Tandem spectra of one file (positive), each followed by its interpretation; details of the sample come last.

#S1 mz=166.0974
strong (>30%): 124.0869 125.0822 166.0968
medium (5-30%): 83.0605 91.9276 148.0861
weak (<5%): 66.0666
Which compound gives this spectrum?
C8H12N3O+; most likely C8H11N3O as [M+H]+. No structure assigned. RT = 11.2 min.
Possible structures for C8H11N3O [M+H]+ (probability): N-(2,5-dimethylpyrimidin-4-yl)acetamide, CC(=O)Nc1nc(C)ncc1C (in silico) 0.09 | CC(=O)Nc1cnc(C)nc1C (in silico) 0.04 | CC(=O)Nc1nc(C)cnc1C (in silico) 0.04 | not listed 0.83
Peak assignments: m/z 83.0605 C4H7N2+ (C4H5NO lost) | m/z 124.0869 C6H10N3+ (C2H2O lost) | m/z 148.0861 C8H10N3+ (H2O lost) | m/z 166.0968 precursor

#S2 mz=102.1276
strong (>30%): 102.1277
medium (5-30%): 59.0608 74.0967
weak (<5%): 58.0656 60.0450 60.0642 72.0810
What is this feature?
The ion is C6H16N+. Class: Organonitrogen compounds. RT = 11.3 min.
Peak assignments: m/z 58.0656 C3H8N+ (C3H8 lost) | m/z 72.0810 C4H10N+ (C2H6 lost) | m/z 74.0967 C4H12N+ (C2H4 lost) | m/z 102.1277 precursor

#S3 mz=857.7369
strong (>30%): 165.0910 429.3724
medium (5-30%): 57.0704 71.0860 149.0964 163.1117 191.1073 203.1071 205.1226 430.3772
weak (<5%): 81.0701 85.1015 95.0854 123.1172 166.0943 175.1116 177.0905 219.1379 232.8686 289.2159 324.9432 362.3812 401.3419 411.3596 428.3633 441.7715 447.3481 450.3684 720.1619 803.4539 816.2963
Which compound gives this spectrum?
Tentative composition C58H97O4+. Another ion of the same compound would help confirm this. RT = 11.3 min.
Peak assignments: m/z 57.0704 C4H9+ | m/z 71.0860 C5H11+ | m/z 149.0964 C10H13O+ | m/z 163.1117 C11H15O+ | m/z 165.0910 C10H13O2+ | m/z 177.0905 C11H13O2+ | m/z 191.1073 C12H15O2+ | m/z 203.1071 C13H15O2+ | m/z 205.1226 C13H17O2+ | m/z 429.3724 C29H49O2+

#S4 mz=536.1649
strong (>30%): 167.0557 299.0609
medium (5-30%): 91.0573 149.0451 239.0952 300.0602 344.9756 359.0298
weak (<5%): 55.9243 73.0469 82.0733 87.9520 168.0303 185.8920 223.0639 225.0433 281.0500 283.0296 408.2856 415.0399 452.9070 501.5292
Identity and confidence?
Reads as siloxane background ion. RT = 11.2 min

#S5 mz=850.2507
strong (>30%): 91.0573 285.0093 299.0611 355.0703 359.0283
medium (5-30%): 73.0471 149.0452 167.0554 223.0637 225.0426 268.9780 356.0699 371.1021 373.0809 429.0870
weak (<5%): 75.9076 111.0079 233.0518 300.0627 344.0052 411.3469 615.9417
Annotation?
Reads as siloxane background ion. RT = 11.2 min

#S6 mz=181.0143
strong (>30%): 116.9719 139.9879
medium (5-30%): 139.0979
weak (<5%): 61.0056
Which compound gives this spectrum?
Reads as inorganic or metal-containing ion. A better scan would help confirm this. RT = 11.1 min

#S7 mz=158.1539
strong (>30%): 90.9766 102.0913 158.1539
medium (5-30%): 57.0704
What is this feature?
C9H20NO+; most likely C9H19NO as [M+H]+. No structure assigned. RT = 11.2 min

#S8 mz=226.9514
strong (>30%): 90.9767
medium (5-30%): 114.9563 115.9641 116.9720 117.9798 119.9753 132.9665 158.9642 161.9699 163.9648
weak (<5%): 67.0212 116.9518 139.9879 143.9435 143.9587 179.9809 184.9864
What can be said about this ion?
Reads as inorganic or metal-containing ion. RT = 11.2 min

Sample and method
Organism or sample type: Homo sapiens
Mass spectrometer: Q Exactive
Extract: 80% ethanol
Dose: dilution factor 1
Material: serum (NIST SRM 1950)
Method: Luna 1.6 um C18 Polar
Title: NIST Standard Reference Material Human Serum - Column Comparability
